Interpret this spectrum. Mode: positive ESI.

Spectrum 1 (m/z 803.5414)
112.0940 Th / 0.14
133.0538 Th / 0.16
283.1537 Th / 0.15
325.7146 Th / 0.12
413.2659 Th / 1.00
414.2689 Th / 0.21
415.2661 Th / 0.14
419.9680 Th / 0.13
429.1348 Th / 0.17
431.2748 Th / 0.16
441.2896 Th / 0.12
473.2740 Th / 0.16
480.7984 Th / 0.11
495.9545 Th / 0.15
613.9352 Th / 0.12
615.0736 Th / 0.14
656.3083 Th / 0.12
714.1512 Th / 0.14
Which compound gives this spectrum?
Tentative composition C48H76NaO8+. Much of the strong signal is not assigned to this ion. It comes off at 5.8 min.

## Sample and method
Species: Escherichia coli
MS platform: maXis
Preparation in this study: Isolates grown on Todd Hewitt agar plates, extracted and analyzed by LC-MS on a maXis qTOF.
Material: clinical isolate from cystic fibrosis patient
Medium: Todd Hewitt agar
Dataset: CF Strains Todd Hewitt Agar
